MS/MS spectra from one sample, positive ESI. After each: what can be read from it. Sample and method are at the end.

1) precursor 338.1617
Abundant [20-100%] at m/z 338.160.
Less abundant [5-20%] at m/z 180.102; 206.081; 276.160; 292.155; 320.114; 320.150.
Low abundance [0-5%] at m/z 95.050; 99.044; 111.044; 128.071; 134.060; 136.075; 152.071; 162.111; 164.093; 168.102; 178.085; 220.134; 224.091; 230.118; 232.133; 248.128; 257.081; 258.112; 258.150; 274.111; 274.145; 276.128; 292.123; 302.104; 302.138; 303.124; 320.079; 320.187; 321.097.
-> Best ion formula, uncertain: C17H24NO6+. Estimated probability 0.78. Eluted at 2.9 min.
Annotated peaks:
  95.050 C6H7O+
  99.044 C5H7O2+
  111.044 C6H7O2+
  128.071 C6H10NO2+
  134.060 C8H8NO+
  136.075 C8H10NO+
  152.071 C8H10NO2+ loss of C9H14O4
  164.093 C6H14NO4+ loss of C11H10O2
  168.102 C9H14NO2+ loss of C8H10O4
  180.102 C10H14NO2+ loss of C7H10O4
  206.081 C11H12NO3+ loss of C6H12O3
  220.134 C13H18NO2+ loss of C4H6O4
  230.118 C14H16NO2+ loss of C3H8O4
  232.133 C14H18NO2+ loss of C3H6O4
  248.128 C14H18NO3+ loss of C3H6O3
  257.081 C15H13O4+ loss of C2H11NO2
  258.112 C15H16NO3+ loss of C2H8O3
  258.150 C16H20NO2+ loss of CH4O4
  274.145 C16H20NO3+ loss of CH2O2 + H2O
  276.160 C16H22NO3+ loss of CH2O3
  292.155 C16H22NO4+ loss of CH2O2
  302.138 C17H20NO4+ loss of 2 H2O
  303.124 C17H19O5+ loss of H2O + NH3
  320.150 C17H22NO5+ loss of H2O
  338.160 C17H24NO6+ (precursor)

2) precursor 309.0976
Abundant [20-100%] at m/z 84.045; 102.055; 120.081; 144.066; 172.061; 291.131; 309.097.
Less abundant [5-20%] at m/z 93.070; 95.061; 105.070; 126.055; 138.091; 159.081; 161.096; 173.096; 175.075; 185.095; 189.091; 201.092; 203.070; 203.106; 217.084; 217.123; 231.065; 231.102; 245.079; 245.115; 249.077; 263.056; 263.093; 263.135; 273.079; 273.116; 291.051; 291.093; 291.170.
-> Formula candidates: C16H13N4O3+ 0.59. If right, neutral C16H12N4O3, [M+H]+. Assuming C16H13N4O3+: fragment formulas: 273.079 C16H9N4O+, 263.093 C15H11N4O+, 249.077 C14H9N4O+, 126.055 C6H8NO2+, 105.070 C8H9+, 95.061 C5H7N2+, 84.045 C4H6NO+. Losses from the precursor: CH2O2 to 263.093. Eluted at 2.9 min.

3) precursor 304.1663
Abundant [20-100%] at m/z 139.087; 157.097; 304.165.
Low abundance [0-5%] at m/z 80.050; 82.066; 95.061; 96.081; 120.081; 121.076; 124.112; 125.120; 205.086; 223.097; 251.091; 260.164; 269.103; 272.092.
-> Formula candidates: C16H22N3O3+ 0.34. Eluted at 2.8 min.

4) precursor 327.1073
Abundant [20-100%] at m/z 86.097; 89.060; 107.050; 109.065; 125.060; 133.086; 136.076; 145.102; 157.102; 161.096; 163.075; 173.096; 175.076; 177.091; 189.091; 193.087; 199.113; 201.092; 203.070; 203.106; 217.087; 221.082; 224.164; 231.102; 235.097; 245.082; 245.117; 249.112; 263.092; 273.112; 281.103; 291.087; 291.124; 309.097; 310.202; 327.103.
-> Losses from the precursor: H2O to 309.097, 2 H2O to 291.087, CH2O2 to 281.103, CH2O2 + H2O to 263.092. Fragments with one fitting formula: 157.102 C12H13+, 145.102 C11H13+, 109.065 C7H9O+, 107.050 C7H7O+, 89.060 C4H9O2+, 86.097 C5H12N+. Often a marker: 89.060 (polyethylene glycol unit), 86.097 (leucine or isoleucine immonium); isomers are possible. Eluted at 2.9 min.

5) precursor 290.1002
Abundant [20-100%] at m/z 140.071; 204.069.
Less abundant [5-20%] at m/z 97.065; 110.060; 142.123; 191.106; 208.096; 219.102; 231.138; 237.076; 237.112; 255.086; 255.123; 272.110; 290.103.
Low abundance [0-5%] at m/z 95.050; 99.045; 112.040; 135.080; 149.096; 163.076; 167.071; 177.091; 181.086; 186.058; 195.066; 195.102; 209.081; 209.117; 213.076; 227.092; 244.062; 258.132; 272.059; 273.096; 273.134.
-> Best ion formula, uncertain: C13H17NNaO5+. Estimated probability 0.52. Eluted at 2.8 min.
Annotated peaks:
  97.065 C6H9O+ loss of C7H8NNaO4
  110.060 C6H8NO+ loss of C7H9NaO4
  140.071 C7H10NO2+ loss of C6H7NaO3
  191.106 C12H15O2+ loss of CH2NNaO3
  195.102 C11H15O3+ loss of C2H2NNaO2
  208.096 C11H14NO3+ loss of C2H3NaO2
  209.117 C12H17O3+ loss of CNNaO2
  219.102 C13H15O3+ loss of H2NNaO2
  227.092 C11H15O5+ loss of C2H2NNa
  237.076 C12H13O5+ loss of CH4NNa
  237.112 C13H17O4+ loss of NNaO
  290.103 C13H17NNaO5+ (precursor)

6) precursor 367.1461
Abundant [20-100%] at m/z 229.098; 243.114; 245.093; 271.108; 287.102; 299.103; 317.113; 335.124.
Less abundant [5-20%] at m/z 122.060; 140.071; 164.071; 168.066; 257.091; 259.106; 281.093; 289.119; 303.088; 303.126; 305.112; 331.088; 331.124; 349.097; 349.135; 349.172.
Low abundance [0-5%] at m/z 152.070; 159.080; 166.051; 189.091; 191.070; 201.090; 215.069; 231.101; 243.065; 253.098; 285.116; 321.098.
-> Best ion formula, uncertain: C21H20FN2O3+. This scan alone may not settle the call. Estimated probability 0.70. Eluted at 2.9 min.
Annotated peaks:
  122.060 C7H8NO+
  140.071 C7H10NO2+
  152.070 C8H10NO2+
  164.071 C9H10NO2+
  168.066 C8H10NO3+ loss of C13H10FN
  245.093 C13H13N2O3+ loss of C8H7F
  271.108 C15H15N2O3+ loss of C6H5F
  281.093 C16H13N2O3+ loss of C5H7F
  331.124 C21H16FN2O+ loss of 2 H2O
  349.135 C21H18FN2O2+ loss of H2O

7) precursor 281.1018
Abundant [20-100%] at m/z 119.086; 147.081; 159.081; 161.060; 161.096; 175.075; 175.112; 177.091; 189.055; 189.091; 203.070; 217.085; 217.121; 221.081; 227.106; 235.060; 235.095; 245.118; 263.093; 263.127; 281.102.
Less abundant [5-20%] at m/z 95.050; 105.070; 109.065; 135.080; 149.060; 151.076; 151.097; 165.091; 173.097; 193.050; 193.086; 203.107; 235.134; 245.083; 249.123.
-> Ion formula C14H17O6+; adduct and structure open. Estimated probability 0.98. Eluted at 2.8 min.
Annotated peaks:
  95.050 C6H7O+ loss of C8H10O5
  105.070 C8H9+ loss of C6H8O6
  109.065 C7H9O+ loss of C7H8O5
  119.086 C9H11+ loss of C5H6O6
  135.080 C9H11O+ loss of C5H6O5
  147.081 C10H11O+ loss of C4H6O5
  149.060 C9H9O2+ loss of C5H8O4
  151.076 C9H11O2+ loss of C5H6O4
  159.081 C11H11O+ loss of C3H6O5
  161.060 C10H9O2+ loss of C4H8O4
  161.096 C11H13O+ loss of C3H4O5
  165.091 C10H13O2+ loss of C4H4O4
  173.097 C12H13O+ loss of C2H4O5
  175.075 C11H11O2+ loss of C3H6O4
  175.112 C12H15O+ loss of C2H2O5
  177.091 C11H13O2+ loss of C3H4O4
  189.055 C11H9O3+ loss of C3H8O3
  189.091 C12H13O2+ loss of C2H4O4
  193.050 C10H9O4+ loss of C4H8O2
  193.086 C11H13O3+ loss of C3H4O3
  203.070 C12H11O3+ loss of C2H6O3
  203.107 C13H15O2+ loss of CH2O4
  221.081 C12H13O4+ loss of C2H4O2
  263.093 C14H15O5+ loss of H2O
  281.102 C14H17O6+ (precursor)

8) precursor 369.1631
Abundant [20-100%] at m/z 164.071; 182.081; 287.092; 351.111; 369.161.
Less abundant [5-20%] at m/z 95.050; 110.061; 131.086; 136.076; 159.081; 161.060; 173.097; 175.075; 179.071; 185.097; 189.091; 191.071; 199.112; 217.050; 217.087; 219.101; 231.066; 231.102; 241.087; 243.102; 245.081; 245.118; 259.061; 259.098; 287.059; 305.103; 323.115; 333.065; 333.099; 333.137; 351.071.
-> Fragments with one fitting formula: 131.086 C10H11+, 110.061 C6H8NO+, 95.050 C6H7O+. Eluted at 2.8 min.

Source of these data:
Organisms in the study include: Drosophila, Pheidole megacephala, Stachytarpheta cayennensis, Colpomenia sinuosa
Mass spectrometer: Q Exactive
Sample: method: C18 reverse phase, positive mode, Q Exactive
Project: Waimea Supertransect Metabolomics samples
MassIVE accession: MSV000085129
